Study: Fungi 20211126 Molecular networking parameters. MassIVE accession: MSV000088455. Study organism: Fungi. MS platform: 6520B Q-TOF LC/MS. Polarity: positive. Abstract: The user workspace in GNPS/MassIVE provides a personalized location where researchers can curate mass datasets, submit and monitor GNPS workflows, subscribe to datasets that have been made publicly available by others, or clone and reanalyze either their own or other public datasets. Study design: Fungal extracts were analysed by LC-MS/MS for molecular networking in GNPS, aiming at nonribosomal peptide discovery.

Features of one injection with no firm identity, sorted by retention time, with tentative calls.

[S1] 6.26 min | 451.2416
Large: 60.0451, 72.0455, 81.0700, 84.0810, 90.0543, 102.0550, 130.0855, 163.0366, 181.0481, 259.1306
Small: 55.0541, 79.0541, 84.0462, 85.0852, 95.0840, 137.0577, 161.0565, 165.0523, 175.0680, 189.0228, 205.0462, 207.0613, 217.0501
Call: Low-mass fragments fit 102.0550 C4H8NO2+, 90.0543 C3H8NO2+, 84.0810 C5H10N+, 81.0700 C6H9+, 79.0541 C6H7+, 72.0455 C3H6NO+, 60.0451 C2H6NO+, 55.0541 C4H7+.

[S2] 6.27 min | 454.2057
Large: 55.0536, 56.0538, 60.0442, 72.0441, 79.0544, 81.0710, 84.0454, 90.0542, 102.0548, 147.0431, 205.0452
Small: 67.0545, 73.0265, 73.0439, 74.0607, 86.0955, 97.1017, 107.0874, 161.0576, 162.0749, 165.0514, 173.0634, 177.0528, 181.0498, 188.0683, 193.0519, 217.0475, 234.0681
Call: Low-mass fragments fit 102.0548 C4H8NO2+, 97.1017 C7H13+, 90.0542 C3H8NO2+, 86.0955 C5H12N+, 84.0454 C4H6NO+, 81.0710 C6H9+, 79.0544 C6H7+, 74.0607 C3H8NO+, 72.0441 C3H6NO+, 67.0545 C5H7+, 60.0442 C2H6NO+, 55.0536 C4H7+.

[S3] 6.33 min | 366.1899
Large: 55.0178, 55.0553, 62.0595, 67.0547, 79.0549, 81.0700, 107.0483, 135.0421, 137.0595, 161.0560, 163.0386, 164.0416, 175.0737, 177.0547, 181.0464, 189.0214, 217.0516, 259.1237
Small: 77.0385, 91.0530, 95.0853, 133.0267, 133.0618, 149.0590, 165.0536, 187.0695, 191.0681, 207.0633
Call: Ion C19H28NO6+, likely [M+H]+ of C19H27NO6; structure open.
Annotated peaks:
- 207.0633 C11H11O4+
- 177.0547 C10H9O3+
- 175.0737 C11H11O2+
- 165.0536 C9H9O3+
- 163.0386 C9H7O3+
- 149.0590 C9H9O2+
- 137.0595 C8H9O2+
- 107.0483 C7H7O+
- 95.0853 C7H11+
- 91.0530 C7H7+
- 81.0700 C6H9+
- 79.0549 C6H7+
- 77.0385 C6H5+
- 67.0547 C5H7+
- 62.0595 C2H8NO+
- 55.0553 C4H7+
- 55.0178 C3H3O+

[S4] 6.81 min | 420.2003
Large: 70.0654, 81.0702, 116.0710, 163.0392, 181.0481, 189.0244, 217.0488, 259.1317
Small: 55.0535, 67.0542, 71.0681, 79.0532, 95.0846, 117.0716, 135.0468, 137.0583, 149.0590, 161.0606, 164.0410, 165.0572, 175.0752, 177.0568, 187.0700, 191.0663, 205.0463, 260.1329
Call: Ion C22H30NO7+, likely [M+H]+ of C22H29NO7; structure open.
Annotated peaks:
- 259.1317 C16H19O3+
- 217.0488 C12H9O4+
- 181.0481 C9H9O4+
- 175.0752 C11H11O2+
- 163.0392 C9H7O3+
- 161.0606 C10H9O2+
- 149.0590 C9H9O2+
- 137.0583 C8H9O2+
- 116.0710 C5H10NO2+
- 95.0846 C7H11+
- 81.0702 C6H9+
- 79.0532 C6H7+
- 70.0654 C4H8N+
- 67.0542 C5H7+
- 55.0535 C4H7+

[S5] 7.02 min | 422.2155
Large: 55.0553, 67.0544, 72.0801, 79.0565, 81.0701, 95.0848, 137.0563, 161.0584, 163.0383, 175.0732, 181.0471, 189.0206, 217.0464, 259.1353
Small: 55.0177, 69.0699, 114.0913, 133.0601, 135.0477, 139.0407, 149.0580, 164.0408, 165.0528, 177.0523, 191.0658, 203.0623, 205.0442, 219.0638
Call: Low-mass fragments fit 81.0701 C6H9+, 72.0801 C4H10N+, 69.0699 C5H9+, 67.0544 C5H7+, 55.0553 C4H7+, 55.0177 C3H3O+.

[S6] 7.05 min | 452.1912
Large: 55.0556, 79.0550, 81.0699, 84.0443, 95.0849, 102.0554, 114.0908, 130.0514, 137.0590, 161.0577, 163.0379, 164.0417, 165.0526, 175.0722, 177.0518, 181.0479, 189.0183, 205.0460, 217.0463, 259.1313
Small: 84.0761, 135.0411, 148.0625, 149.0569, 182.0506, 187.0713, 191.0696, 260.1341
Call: Low-mass fragments fit 102.0554 C4H8NO2+, 84.0443 C4H6NO+, 81.0699 C6H9+, 79.0550 C6H7+.

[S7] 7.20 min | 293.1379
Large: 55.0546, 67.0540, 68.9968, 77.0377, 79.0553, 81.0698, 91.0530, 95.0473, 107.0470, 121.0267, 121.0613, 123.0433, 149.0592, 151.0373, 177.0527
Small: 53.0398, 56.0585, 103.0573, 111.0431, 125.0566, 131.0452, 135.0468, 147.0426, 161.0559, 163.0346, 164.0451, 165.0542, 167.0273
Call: [M+H]+ of C16H20O5; a weak lead is curvularin, CC1CCCCCC(=O)c2c(O)cc(O)cc2CC(=O)O1 or something close to it.
Annotated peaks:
- 165.0542 C9H9O3+
- 149.0592 C9H9O2+
- 147.0426 C9H7O2+
- 123.0433 C7H7O2+
- 111.0431 C6H7O2+
- 91.0530 C7H7+
- 81.0698 C6H9+
- 79.0553 C6H7+
- 77.0377 C6H5+
- 68.9968 C3HO2+
- 67.0540 C5H7+
- 55.0546 C4H7+
Chance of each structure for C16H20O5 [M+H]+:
- curvularin, CC1CCCCCC(=O)c2c(O)cc(O)cc2CC(=O)O1, p=0.41
- something else, p=0.59

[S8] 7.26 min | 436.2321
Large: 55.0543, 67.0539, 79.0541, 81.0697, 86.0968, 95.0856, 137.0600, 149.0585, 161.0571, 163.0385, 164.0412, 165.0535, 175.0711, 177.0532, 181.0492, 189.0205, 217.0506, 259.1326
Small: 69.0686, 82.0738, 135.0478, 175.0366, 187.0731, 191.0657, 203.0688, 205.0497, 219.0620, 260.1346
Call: Ion C23H34NO7+, likely [M+H]+ of C23H33NO7; structure open.
Annotated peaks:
- 259.1326 C16H19O3+
- 217.0506 C12H9O4+
- 205.0497 C11H9O4+
- 203.0688 C12H11O3+
- 181.0492 C9H9O4+
- 177.0532 C10H9O3+
- 165.0535 C9H9O3+
- 163.0385 C9H7O3+
- 149.0585 C9H9O2+
- 137.0600 C8H9O2+
- 95.0856 C7H11+
- 86.0968 C5H12N+
- 81.0697 C6H9+
- 79.0541 C6H7+
- 69.0686 C5H9+
- 67.0539 C5H7+
- 55.0543 C4H7+
